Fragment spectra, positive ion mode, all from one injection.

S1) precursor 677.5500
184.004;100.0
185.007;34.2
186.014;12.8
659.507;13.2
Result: Ion formula probably C37H76N2O6P+. What was isolated is the M+2 isotope of that ion. Eluted at 16.1 min.

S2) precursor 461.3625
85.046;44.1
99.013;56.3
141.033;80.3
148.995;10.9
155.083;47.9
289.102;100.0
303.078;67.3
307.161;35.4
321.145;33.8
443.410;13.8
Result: Ion formula probably C29H49O4+. A better scan would help confirm this. Some main peaks are unassigned, so the spectrum may be mixed. Eluted at 16.2 min.

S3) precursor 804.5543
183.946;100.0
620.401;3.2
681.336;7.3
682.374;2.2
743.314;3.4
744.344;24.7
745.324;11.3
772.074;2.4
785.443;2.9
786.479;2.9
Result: Composition C46H79NO8P+; not identified further. A better scan would help confirm this. Some main peaks are unassigned, so the spectrum may be mixed. Eluted at 16.2 min.

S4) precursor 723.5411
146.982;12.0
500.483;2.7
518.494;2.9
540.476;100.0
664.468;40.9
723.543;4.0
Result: A weak lead: SM 34:2;O2, C39H77N2O6P, [M+Na]+. Confidence 0.55. Eluted at 16.3 min.
Fragment ions: 723.543: precursor; 664.468: C36H68NNaO6P+ loss of C3H9N; 146.982: C2H5NaO4P+

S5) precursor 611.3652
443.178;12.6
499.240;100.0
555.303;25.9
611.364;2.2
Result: Ion formula probably C40H52O3P+. Likely class: Benzene and substituted derivatives. Confidence 0.66. Eluted at 16.3 min.
Fragment ions: 611.364: precursor; 555.303: C36H44O3P+ loss of C4H8; 499.240: C32H36O3P+; 443.178: C28H28O3P+
Ranked candidates for C40H51O3P [M+H]+: CC(C)(C)c1ccc(OP(Oc2ccc(-c3ccccc3)cc2)Oc2ccc(C(C)(C)C)cc2C(C)(C)C)c(C(C)(C)C)c1 (in silico): 0.10; something else: 0.90

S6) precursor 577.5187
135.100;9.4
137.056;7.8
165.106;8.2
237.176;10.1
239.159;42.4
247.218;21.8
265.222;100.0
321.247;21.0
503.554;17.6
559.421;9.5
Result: Composition C37H69O4+; not identified further. A better scan would help confirm this. Some main peaks are unassigned, so the spectrum may be mixed. Eluted at 16.4 min.

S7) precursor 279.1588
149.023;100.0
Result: Likely formula C16H22O4 ([M+H]+, ion C16H23O4+). Confidence 0.77. Eluted at 16.5 min.
Fragment ions: 149.023: C8H5O3+
Ranked candidates for C16H22O4 [M+H]+: Dibutyl phthalate, CCCCOC(=O)c1ccccc1C(=O)OCCCC: 0.27; Octyl hydrogen phthalate, CCCCCCCCOC(=O)c1ccccc1C(=O)O: 0.07; Diisobutyl phthalate, CC(C)COC(=O)c1ccccc1C(=O)OCC(C)C: 0.07; something else: 0.59

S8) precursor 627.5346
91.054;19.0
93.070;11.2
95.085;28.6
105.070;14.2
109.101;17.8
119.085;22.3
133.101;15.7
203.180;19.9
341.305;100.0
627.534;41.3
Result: Ion formula probably C41H71O4+. Eluted at 16.6 min.
Fragment ions: 627.534: precursor; 341.305: C21H41O3+; 203.180: C15H23+; 133.101: C10H13+; 119.085: C9H11+; 109.101: C8H13+; 105.070: C8H9+; 95.085: C7H11+; 93.070: C7H9+; 91.054: C7H7+

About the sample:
Organism: Homo sapiens
Acquired on: LTQ Velos ETD
Study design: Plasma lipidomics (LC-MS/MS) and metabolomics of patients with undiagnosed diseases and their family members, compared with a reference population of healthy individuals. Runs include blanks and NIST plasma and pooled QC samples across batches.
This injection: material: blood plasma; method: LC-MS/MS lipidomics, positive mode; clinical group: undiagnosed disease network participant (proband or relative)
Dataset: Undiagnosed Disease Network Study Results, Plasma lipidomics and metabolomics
